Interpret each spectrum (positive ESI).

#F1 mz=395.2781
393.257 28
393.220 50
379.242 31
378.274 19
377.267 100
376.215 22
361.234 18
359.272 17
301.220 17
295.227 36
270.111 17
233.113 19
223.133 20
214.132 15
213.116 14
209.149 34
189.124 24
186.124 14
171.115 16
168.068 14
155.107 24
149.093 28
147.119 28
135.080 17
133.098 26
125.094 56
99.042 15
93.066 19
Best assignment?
Tentative composition C23H39O5+. A better scan would help confirm this. Some main peaks are unassigned, so the spectrum may be mixed. Elutes at 282 s.

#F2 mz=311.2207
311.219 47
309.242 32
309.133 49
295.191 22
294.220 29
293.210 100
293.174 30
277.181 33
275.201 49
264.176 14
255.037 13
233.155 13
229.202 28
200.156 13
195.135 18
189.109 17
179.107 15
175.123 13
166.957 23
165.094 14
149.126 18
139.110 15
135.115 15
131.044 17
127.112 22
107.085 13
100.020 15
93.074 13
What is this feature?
Likely formula C18H30O4 ([M+H]+, ion C18H31O4+). Elutes at 283 s.

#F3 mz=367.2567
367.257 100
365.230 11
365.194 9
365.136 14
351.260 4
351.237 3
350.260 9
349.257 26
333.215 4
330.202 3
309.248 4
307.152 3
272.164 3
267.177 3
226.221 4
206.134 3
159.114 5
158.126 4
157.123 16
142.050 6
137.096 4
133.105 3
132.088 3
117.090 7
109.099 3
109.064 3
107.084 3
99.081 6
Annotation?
Ion formula C18H36N2NaO4+; adduct and structure open. Another ion of the same compound would help confirm this. Elutes at 283 s.

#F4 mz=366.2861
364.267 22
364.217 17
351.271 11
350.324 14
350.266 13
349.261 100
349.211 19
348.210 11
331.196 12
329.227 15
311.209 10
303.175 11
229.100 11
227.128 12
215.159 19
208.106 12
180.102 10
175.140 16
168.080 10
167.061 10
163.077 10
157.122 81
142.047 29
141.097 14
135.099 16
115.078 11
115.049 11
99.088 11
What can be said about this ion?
Ion formula C18H40NO6+; adduct and structure open. A better scan would help confirm this. Elutes at 285 s.

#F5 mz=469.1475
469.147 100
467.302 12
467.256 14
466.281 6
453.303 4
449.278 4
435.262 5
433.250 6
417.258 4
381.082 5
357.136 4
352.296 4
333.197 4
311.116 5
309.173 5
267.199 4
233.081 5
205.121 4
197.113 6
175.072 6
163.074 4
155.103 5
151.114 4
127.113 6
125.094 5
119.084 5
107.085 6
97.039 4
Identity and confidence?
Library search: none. No confident formula. Fragments with one fitting formula: 127.113 C8H15O+, 97.039 C4H5N2O+. Elutes at 286 s.

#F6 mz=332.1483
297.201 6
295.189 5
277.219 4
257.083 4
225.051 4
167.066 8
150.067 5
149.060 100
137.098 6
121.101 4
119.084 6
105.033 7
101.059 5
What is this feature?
Tentative composition C18H22NO5+. Elutes at 287 s.
Peak formulas, by exact mass: 101.059 C5H9O2+; 105.033 C7H5O+; 119.084 C9H11+; 121.101 C9H13+; 149.060 C9H9O2+

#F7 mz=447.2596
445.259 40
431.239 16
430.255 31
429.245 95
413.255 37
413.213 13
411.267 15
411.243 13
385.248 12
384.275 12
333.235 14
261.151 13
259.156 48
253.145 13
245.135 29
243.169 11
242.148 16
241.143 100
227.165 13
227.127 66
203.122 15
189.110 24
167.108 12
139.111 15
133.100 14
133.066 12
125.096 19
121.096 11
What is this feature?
Tentative composition C22H39O9+. A better scan would help confirm this. Elutes at 287 s.

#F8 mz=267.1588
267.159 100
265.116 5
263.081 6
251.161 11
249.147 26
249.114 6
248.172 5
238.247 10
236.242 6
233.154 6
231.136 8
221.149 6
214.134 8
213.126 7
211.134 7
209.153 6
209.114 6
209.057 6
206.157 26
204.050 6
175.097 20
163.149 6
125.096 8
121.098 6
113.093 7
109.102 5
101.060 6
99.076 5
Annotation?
Likely formula C15H22O4 ([M+H]+, ion C15H23O4+). Elutes at 288 s.

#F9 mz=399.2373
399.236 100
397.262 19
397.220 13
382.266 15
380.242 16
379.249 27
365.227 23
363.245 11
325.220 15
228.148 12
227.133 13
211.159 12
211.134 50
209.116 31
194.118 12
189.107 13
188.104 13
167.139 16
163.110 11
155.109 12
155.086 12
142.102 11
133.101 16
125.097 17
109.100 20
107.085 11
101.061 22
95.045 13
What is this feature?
Tentative composition C21H35O7+. Elutes at 290 s.

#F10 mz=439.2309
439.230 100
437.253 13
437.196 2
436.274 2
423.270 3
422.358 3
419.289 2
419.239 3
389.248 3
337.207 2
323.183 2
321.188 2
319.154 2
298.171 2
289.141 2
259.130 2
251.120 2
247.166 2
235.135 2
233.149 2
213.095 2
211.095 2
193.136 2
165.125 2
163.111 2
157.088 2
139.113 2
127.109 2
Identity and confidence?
Ion formula C21H36NaO8+; adduct and structure open. Another ion of the same compound would help confirm this. Elutes at 291 s.

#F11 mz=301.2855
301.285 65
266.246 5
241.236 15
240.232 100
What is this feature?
Likely lauramidopropyl dimethylamine oxide, CCCCCCCCCCCC(=O)NCCC[N+](C)(C)[O-] or a close isomer (C17H36N2O2, [M+H]+). Likely class: Fatty Acyls. Elutes at 292 s.
Possible structures for C17H36N2O2 [M+H]+ (probability): lauramidopropyl dimethylamine oxide, CCCCCCCCCCCC(=O)NCCC[N+](C)(C)[O-]: 0.75; not listed: 0.25
Peak formulas, by exact mass: 240.232 C15H30NO+ loss of C2H7NO; 266.246 C17H32NO+ loss of H2O + NH3; 301.285 precursor

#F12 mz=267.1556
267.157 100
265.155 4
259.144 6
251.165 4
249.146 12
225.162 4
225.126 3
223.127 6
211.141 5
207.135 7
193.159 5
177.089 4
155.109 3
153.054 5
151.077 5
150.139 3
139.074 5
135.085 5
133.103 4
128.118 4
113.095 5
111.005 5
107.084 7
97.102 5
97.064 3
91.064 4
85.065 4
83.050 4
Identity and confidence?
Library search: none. No confident formula. Losses from the precursor: H2O to 249.146, C2H4O2 to 207.135. Fragments with one fitting formula: 97.102 C7H13+. Elutes at 293 s.

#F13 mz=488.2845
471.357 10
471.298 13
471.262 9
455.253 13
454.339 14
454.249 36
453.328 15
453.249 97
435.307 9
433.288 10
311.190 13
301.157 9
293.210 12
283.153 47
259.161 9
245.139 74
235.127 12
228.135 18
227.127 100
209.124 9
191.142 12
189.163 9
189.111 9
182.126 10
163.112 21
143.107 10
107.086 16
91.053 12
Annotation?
Tentative composition C24H42NO9+. Elutes at 294 s.
Peak formulas, by exact mass: 91.053 C7H7+; 107.086 C8H11+; 143.107 C8H15O2+; 163.112 C11H15O+; 189.111 C9H17O4+; 189.163 C14H21+; 191.142 C13H19O+; 227.127 C12H19O4+; 245.139 C12H21O5+; 283.153 C15H23O5+; 293.210 C18H29O3+; 453.249 C24H37O8+ loss of H2O + NH3; 471.262 C24H39O9+ loss of NH3

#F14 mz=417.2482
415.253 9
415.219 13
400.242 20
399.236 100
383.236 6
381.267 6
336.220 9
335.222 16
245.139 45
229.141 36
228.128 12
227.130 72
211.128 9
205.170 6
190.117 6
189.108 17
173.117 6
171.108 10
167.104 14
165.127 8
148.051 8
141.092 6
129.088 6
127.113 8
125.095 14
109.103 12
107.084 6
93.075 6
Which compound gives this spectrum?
Tentative composition C21H37O8+. Another ion of the same compound would help confirm this. Elutes at 294 s.

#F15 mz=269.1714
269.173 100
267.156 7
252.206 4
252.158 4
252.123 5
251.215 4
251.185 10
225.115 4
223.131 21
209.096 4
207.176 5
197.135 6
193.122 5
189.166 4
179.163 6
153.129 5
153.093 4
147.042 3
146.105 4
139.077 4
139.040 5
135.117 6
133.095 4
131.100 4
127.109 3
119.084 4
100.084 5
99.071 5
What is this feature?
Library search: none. No confident formula. Elutes at 295 s.

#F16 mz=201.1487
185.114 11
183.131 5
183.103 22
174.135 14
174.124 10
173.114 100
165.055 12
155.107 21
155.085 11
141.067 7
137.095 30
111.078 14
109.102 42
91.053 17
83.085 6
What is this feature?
Tentative composition C11H21O3+. A better scan would help confirm this. Some main peaks are unassigned, so the spectrum may be mixed. Elutes at 295 s.

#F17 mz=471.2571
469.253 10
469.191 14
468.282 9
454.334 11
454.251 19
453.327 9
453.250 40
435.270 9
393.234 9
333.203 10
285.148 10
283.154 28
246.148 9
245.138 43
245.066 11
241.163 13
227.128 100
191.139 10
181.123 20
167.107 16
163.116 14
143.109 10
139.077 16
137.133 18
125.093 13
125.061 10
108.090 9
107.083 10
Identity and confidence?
Tentative composition C24H39O9+. Elutes at 299 s.
Peak formulas, by exact mass: 137.133 C10H17+; 167.107 C10H15O2+; 181.123 C11H17O2+; 227.128 C12H19O4+; 245.066 C10H13O7+; 245.138 C12H21O5+; 283.154 C15H23O5+; 333.203 C20H29O4+; 453.250 C24H37O8+ loss of H2O

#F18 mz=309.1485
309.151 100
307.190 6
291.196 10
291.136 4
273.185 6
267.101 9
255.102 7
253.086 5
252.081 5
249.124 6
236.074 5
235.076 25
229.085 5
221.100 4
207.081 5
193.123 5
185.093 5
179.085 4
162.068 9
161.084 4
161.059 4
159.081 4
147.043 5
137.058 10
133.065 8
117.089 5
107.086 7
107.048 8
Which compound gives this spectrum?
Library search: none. No confident formula. Losses from the precursor: H2O to 291.136, C3H6 to 267.101, C4H8 to 253.086. Fragments with one fitting formula: 107.086 C8H11+. Elutes at 300 s.

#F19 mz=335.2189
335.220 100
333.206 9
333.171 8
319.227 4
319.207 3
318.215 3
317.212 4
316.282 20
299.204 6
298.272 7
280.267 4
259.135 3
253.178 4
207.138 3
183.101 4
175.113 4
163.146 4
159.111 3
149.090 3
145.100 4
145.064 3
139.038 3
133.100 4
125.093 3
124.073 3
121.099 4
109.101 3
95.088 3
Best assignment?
Ion formula C20H31O4+; adduct and structure open. A better scan would help confirm this. Elutes at 301 s.

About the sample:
Source given for the study: Homo sapiens
Mass spectrometer: maXis
Preparation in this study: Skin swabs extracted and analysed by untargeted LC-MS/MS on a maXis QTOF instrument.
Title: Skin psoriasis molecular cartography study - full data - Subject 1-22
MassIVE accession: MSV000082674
